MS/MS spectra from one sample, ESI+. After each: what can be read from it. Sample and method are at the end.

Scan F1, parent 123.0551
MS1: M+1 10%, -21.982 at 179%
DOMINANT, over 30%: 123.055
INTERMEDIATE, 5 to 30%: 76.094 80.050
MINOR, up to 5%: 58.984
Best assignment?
Ion C6H7N2O+, likely [M+H]+ of C6H6N2O; structure open. RT = 595 s Collision energy 50.
Assigned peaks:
  123.055 C6H7N2O+ precursor
  80.050 C5H6N+ (loss of HNCO)
Chance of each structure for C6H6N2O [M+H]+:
  Nicotinamide, NC(=O)c1cccnc1 (0.43)
  4H-pyrrolo[1,2-e][1,2,5]oxadiazine, C1=NOc2cccn2C1 (0.15)
  Isonicotinamide, NC(=O)c1ccncc1 (0.10)
  not listed (0.32)

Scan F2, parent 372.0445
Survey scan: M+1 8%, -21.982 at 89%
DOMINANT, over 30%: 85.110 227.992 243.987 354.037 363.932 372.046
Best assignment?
Reads as inorganic or metal-containing ion. A better scan would help confirm this. RT = 595 s Collision energy 50.

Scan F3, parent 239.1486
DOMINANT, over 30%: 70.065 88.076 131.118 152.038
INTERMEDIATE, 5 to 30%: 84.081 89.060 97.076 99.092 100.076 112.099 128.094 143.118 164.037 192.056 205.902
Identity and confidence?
Not annotated. The spectrum may be mixed. RT = 596 s Collision energy 50.

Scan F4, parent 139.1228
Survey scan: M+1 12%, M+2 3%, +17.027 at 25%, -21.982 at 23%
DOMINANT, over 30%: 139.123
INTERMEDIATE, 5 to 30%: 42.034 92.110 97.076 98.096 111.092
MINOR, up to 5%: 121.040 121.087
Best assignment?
The ion is C8H15N2+. RT = 596 s Collision energy 50.
Assigned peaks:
  139.123 C8H15N2+ precursor
  111.092 C6H11N2+ (loss of C2H4)
  98.096 C6H12N+ (loss of C2H3N)
  97.076 C5H9N2+ (loss of C3H6)
  42.034 C2H4N+ (loss of C6H11N)

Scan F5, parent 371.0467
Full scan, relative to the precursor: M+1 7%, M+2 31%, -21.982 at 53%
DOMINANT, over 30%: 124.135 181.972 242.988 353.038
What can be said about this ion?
Reads as inorganic or metal-containing ion. A better scan would help confirm this. RT = 596 s Collision energy 50.

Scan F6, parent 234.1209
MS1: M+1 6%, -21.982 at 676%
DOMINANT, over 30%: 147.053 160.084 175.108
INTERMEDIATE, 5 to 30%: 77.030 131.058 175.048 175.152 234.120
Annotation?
Ion formula probably C10H17N3NaO2+. RT = 597 s Collision energy 50.
Assigned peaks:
  234.120 C10H17N3NaO2+ precursor
  175.048 C7H8N2NaO2+ (loss of C3H9N)
  160.084 C7H11N3Na+ (loss of C3H6O2)
  147.053 C6H8N2NaO+ (loss of C4H9NO)
  131.058 C6H8N2Na+
Chance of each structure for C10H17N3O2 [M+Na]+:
  Cn1cncc1CC(C(=O)[O-])[N+](C)(C)C (in silico) (0.17)
  not listed (0.83)

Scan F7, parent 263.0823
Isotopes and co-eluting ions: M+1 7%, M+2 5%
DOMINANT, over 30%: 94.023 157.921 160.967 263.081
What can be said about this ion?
The ion is C8H20KN2O3S+. Another ion of the same compound would help confirm this. RT = 597 s Collision energy 50.

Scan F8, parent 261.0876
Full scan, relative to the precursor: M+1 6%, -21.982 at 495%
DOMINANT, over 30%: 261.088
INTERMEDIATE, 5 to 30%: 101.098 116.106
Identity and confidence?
Ion formula probably C8H18N2NaO4S+. A better scan would help confirm this. RT = 597 s Collision energy 50.

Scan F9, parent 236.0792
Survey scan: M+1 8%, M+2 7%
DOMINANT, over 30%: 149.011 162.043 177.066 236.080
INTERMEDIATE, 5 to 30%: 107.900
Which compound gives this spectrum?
[M+K]+ of C9H15N3O2; best candidate, uncertain: Hercynine, C[N+](C)(C)C(Cc1cnc[nH]1)C(=O)[O-]. Likely class: Carboxylic acids and derivatives. Another ion of the same compound would help confirm this. RT = 598 s Collision energy 50.
Assigned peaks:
  236.080 C9H15KN3O2+ precursor
  162.043 C6H9KN3+ (loss of C3H6O2)
  149.011 C5H6KN2O+ (loss of C4H9NO)

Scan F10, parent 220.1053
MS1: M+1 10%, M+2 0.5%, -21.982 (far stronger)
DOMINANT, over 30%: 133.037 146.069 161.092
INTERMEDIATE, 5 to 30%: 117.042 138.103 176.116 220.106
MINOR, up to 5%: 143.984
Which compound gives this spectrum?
[M+Na]+ of C9H15N3O2; best candidate, uncertain: Hercynine, C[N+](C)(C)C(Cc1cnc[nH]1)C(=O)[O-]. Likely class: Carboxylic acids and derivatives. RT = 599 s Collision energy 50.
Assigned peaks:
  220.106 C9H15N3NaO2+ precursor
  176.116 C8H15N3Na+ (loss of CO2)
  146.069 C6H9N3Na+ (loss of C3H6O2)
  138.103 C7H12N3+ (loss of C2H3NaO2)
  133.037 C5H6N2NaO+ (loss of C4H9NO)
  117.042 C5H6N2Na+
Chance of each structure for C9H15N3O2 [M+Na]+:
  Hercynine, C[N+](C)(C)C(Cc1cnc[nH]1)C(=O)[O-] (0.58)
  not listed (0.42)

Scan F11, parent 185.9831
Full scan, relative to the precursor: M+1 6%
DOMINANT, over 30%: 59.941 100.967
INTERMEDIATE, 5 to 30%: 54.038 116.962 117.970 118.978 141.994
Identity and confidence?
Reads as inorganic or metal-containing ion. RT = 599 s Collision energy 50.

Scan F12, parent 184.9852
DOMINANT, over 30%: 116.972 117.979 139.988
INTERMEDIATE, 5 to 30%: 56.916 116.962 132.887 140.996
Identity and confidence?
Reads as inorganic or metal-containing ion. The spectrum may be mixed. RT = 599 s Collision energy 50.

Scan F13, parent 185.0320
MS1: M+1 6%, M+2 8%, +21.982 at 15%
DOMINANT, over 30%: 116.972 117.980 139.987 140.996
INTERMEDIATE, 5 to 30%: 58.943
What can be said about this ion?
The ion is C5H10KN2O3+. Another ion of the same compound would help confirm this. Some main peaks are unassigned, so the spectrum may be mixed. RT = 600 s Collision energy 50.

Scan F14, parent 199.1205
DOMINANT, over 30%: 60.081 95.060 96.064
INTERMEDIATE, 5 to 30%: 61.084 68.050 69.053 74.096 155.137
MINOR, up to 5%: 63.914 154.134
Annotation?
Unknown. The spectrum may be mixed. RT = 600 s Collision energy 50.

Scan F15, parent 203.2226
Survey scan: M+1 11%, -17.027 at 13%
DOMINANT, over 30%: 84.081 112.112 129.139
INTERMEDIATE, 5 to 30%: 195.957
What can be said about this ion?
Likely Spermine, NCCCNCCCCNCCCN (C10H26N4, [M+H]+). Some main peaks are unassigned, so the spectrum may be mixed. RT = 600 s Collision energy 50.

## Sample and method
Species: Homo sapiens (uninfected)
Mass spectrometer: Thermo Orbitrap Exploris 240
Sample: time: 8 h; health: uninfected; material: red blood cells; treatment: vehicle (DMSO); chromatography: HILIC; Atlantis Premier BEH Z-HILIC (100 x 2.1mm, 1.7um)
Title: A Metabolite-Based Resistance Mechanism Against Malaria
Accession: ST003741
